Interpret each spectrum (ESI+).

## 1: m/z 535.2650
99.080	100 = C6H11O+
132.044	95 = C8H6NO+
81.070	43 = C6H9+
150.055	42 = C8H8NO2+
117.091	38 = C6H13O2+
401.170	30 = C21H25N2O6+
193.143	23 = C9H21O4+
69.070	20 = C5H9+
93.054	16 = C3H9O3+
75.044	15 = C3H7O2+
85.064	12 = C5H9O+
225.101	12 = C14H13N2O+
175.131	11
459.210	10 = C24H31N2O7+ loss of C3H8O2
106.064	9 = C7H8N+
87.080	8 = C5H11O+
57.033	7 = C3H5O+
325.115	7
269.090	6
79.054	6 = C6H7+
157.121	6 = C9H17O2+
145.122	5 = C8H17O2+
413.394	4
78.036	4
123.088	4
309.123	4
497.473	4
150.004	4
Result: Likely formula C27H38N2O9 ([M+H]+, ion C27H39N2O9+). Retention time: 728 s.

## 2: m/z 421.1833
421.183	100 = precursor
149.023	13 = C8H5O3+
193.049	10 = C10H9O4+
189.055	5 = C11H9O3+
305.099	4 = C14H18NaO6+
207.065	4 = C11H11O4+
217.086	3 = C13H13O3+
171.990	2
101.048	2
274.846	2
156.976	2
383.077	2
50.956	2
Result: Ion formula probably C20H30NaO8+. A better scan would help confirm this. Retention time: 731 s.
Ranked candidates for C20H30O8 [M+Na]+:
bis[2-(2-ethoxyethoxy)ethyl] benzene-1,2-dicarboxylate, CCOCCOCCOC(=O)c1ccccc1C(=O)OCCOCCOCC: 0.08
bis[2,2-bis(hydroxymethyl)butyl] benzene-1,2-dicarboxylate, CCC(CO)(CO)COC(=O)c1ccccc1C(=O)OCC(CC)(CO)CO: 0.04
bis[1-(1-ethoxyethoxy)ethyl] benzene-1,3-dicarboxylate, CCOC(C)OC(C)OC(=O)c1cccc(C(=O)OC(C)OC(C)OCC)c1: 0.03
not listed: 0.85

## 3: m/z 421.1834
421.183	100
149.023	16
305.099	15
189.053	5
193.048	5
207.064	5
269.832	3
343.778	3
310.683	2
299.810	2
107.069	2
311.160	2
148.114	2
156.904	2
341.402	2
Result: Ion formula probably C20H30NaO8+. Retention time: 733 s.

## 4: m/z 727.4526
727.452	100 = precursor
709.441	51 = C41H61N2O8+ loss of H2O
691.429	16 = C41H59N2O7+ loss of 2 H2O
212.164	11 = C12H22NO2+
673.416	7 = C38H59NO9+•
669.509	4
175.132	4 = C9H19O3+
262.071	4 = C13H12NO5+
53.975	4
68.882	4
73.061	4
241.971	3
552.297	3
101.955	3
241.798	3
147.890	3
324.997	3
241.821	3
487.942	3
238.804	3
99.884	3
123.907	3
Result: Ion formula probably C41H63N2O9+. Retention time: 739 s.

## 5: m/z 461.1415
461.141	100 = precursor
257.078	56 = C13H14NaO4+
235.096	26 = C13H15O4+
149.023	19 = C8H5O3+
227.052	17 = C8H12NaO6+
171.005	10
373.089	4 = C17H18NaO8+ loss of C4H8O2
69.070	4 = C5H9+
295.115	2 = C13H20NaO6+
167.034	2
129.052	2
389.250	1
258.083	1
197.042	1
229.047	1
275.088	1
207.065	1
Result: Likely formula C21H26O10 ([M+Na]+, ion C21H26NaO10+). Retention time: 739 s.

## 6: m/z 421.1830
421.184	100 = precursor
305.099	41 = C14H18NaO6+
149.023	12 = C8H5O3+
193.049	10 = C10H9O4+
207.065	4 = C11H11O4+
217.085	3 = C13H13O3+
279.122	2
305.068	2
139.073	1
385.163	1
152.016	1
102.873	1
221.807	1
207.944	1
124.013	1
129.114	1
113.906	1
389.283	1
62.965	1
323.151	1
107.970	1
60.947	1
Result: Likely formula C20H30O8 ([M+Na]+, ion C20H30NaO8+). Likely class: Benzene and substituted derivatives. Retention time: 740 s.
Ranked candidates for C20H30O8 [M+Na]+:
bis[2-(2-ethoxyethoxy)ethyl] benzene-1,2-dicarboxylate, CCOCCOCCOC(=O)c1ccccc1C(=O)OCCOCCOCC: 0.16
bis[2-(2-ethoxyethoxy)ethyl] benzene-1,3-dicarboxylate, CCOCCOCCOC(=O)c1cccc(C(=O)OCCOCCOCC)c1: 0.09
bis[2-(2-ethoxyethoxy)ethyl] benzene-1,4-dicarboxylate, CCOCCOCCOC(=O)c1ccc(C(=O)OCCOCCOCC)cc1: 0.08
bis[1-(1-ethoxyethoxy)ethyl] benzene-1,4-dicarboxylate, CCOC(C)OC(C)OC(=O)c1ccc(C(=O)OC(C)OC(C)OCC)cc1: 0.05
bis[2,2-bis(hydroxymethyl)butyl] benzene-1,4-dicarboxylate, CCC(CO)(CO)COC(=O)c1ccc(C(=O)OCC(CC)(CO)CO)cc1: 0.04
not listed: 0.58

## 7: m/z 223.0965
149.023	100 = C8H5O3+ loss of C4H10O
163.058	20
177.074	13
172.124	12
217.066	11
181.122	11
195.116	7
107.085	7 = C8H11+
125.096	7 = C8H13O+ loss of C4H2O3
163.109	6
203.047	6
205.120	6
163.074	6 = C10H11O2+ loss of C2H4O2
151.056	5
205.102	5
149.095	5 = C10H13O+ loss of C2H2O3
199.972	5
195.080	5
193.064	5
191.034	4
109.063	4
165.090	3
208.124	3
162.971	3
83.084	3
139.074	3
146.060	3
61.966	3
Result: Tentatively Monobutyl phthalate, CCCCOC(=O)c1ccccc1C(=O)O or a related isomer (C12H14O4, [M+H]+). Likely class: Benzene and substituted derivatives. Retention time: 743 s.
Ranked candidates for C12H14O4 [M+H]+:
Monobutyl phthalate, CCCCOC(=O)c1ccccc1C(=O)O: 0.28
Diethyl phthalate, CCOC(=O)c1ccccc1C(=O)OCC: 0.18
not listed: 0.54

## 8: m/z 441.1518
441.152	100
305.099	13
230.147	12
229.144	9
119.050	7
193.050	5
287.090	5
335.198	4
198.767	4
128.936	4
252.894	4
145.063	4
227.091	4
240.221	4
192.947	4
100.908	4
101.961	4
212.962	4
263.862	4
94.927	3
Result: Ion formula probably C22H26NaO8+. Retention time: 758 s.

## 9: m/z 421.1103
421.111	100 = precursor
193.049	65 = C10H9O4+
149.023	55 = C8H5O3+
217.086	19 = C13H13O3+
305.062	14
207.064	14 = C11H11O4+
261.110	10
270.309	6
62.921	6
374.697	6
248.831	5
158.136	5
154.132	5
85.868	5
147.045	5 = C9H7O2+
69.069	5 = C5H9+
54.968	4
Result: Likely formula C18H22O10 ([M+Na]+, ion C18H22NaO10+). This ion alone may not settle the call. Retention time: 758 s.

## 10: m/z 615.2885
615.288	100 = precursor
273.167	61 = C12H26NaO5+
383.121	29 = C18H20N2NaO6+
255.157	19 = C12H24NaO4+
365.110	16 = C18H18N2NaO5+
523.242	16
339.132	14 = C17H20N2NaO4+
497.259	10 = C23H40NNaO9+•
541.250	6 = C27H38N2NaO8+ loss of C3H6O2
75.018	3
492.565	3
331.935	3
594.723	3
425.855	3
543.120	3
127.122	3
52.923	3
138.002	3 = C2H4NO6+
226.093	2
60.886	2
Result: Ion formula probably C30H44N2NaO10+. Retention time: 763 s.

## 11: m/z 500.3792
59.049	100 = C3H7O+
117.091	77 = C6H13O2+
175.133	12 = C9H19O3+
119.049	10 = C8H7O+
115.075	7 = C6H11O2+
99.080	5 = C6H11O+
57.033	4 = C3H5O+
101.096	3
81.070	3
135.101	3
135.856	2
455.769	2
116.937	2
70.053	2
233.175	2
75.044	2
263.310	2
392.907	2
Result: Likely PPG (8), CC(O)COC(C)COC(C)COC(C)COC(C)COC(C)COC(C)COC(C)CO (C24H50O9, [M+NH4]+). Likely class: Organooxygen compounds. Retention time: 764 s.
Ranked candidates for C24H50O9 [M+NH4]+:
PPG (8), CC(O)COC(C)COC(C)COC(C)COC(C)COC(C)COC(C)COC(C)CO: 0.72
CC(O)COC(C)COC(C)COC(C)COCC(C)OCC(C)OCC(C)OCC(C)O: 0.06
not listed: 0.22

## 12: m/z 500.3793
59.049	100 = C3H7O+
117.091	73 = C6H13O2+
119.049	15 = C8H7O+
175.133	8 = C9H19O3+
57.033	6 = C3H5O+
115.075	6 = C6H11O2+
99.080	3
407.698	2
325.159	2
207.070	2
437.332	2
451.940	2
348.752	2
103.056	2
78.102	2
143.932	2
101.096	2
240.032	2
130.970	1
87.910	1
85.039	1
70.058	1
Result: Likely PPG (8), CC(O)COC(C)COC(C)COC(C)COC(C)COC(C)COC(C)COC(C)CO (C24H50O9, [M+NH4]+). Likely class: Organooxygen compounds. Retention time: 765 s.
Ranked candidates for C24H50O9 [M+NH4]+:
PPG (8), CC(O)COC(C)COC(C)COC(C)COC(C)COC(C)COC(C)COC(C)CO: 0.71
CC(O)COC(C)COC(C)COC(C)COCC(C)OCC(C)OCC(C)OCC(C)O: 0.06
not listed: 0.23

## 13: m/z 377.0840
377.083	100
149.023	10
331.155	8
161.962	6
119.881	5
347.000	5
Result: Ion formula probably C16H18NaO9+. A better scan would help confirm this. Retention time: 768 s.

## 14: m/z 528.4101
59.049	100 = C3H7O+
117.091	86 = C6H13O2+
115.075	14 = C6H11O2+
175.132	8 = C9H19O3+
70.917	6
357.835	6
331.667	5
153.902	5
193.080	5
209.203	5
303.204	5
278.945	5
217.902	5
100.856	5
254.938	5
75.086	5
56.963	4
Result: Likely formula C26H54O9 ([M+NH4]+, ion C26H58NO9+). Likely class: Organooxygen compounds. A better scan would help confirm this. Retention time: 770 s.
Ranked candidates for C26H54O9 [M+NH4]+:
CCOC(C)COC(C)COC(C)COC(C)COC(C)COC(C)COC(C)COC(C)CO: 0.35
CCOCC(C)OCC(C)OCC(C)OCC(C)OCC(C)OCC(C)OCC(C)OCC(C)O: 0.20
not listed: 0.45

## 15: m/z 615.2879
615.288	100 = precursor
273.167	85 = C12H26NaO5+
383.121	55 = C18H20N2NaO6+
365.110	28 = C18H18N2NaO5+
339.132	24 = C17H20N2NaO4+
255.156	24 = C12H24NaO4+
523.240	17 = C27H36N2NaO7+ loss of C3H8O3
497.262	6
384.125	5
274.171	5
366.114	3
256.160	3
524.243	2
340.135	2
498.265	2
255.181	1
487.880	1
101.885	1
171.007	1
229.781	1
Result: Ion formula probably C30H44N2NaO10+. Retention time: 772 s.

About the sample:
Source given for the study: environmental samples
Instrument: Q Exactive
Preparation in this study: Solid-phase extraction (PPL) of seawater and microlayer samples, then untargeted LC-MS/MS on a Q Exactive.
Sample metadata: setting: seaspray mesocosm; extract: solid-phase extraction (PPL); material: sea surface microlayer
Data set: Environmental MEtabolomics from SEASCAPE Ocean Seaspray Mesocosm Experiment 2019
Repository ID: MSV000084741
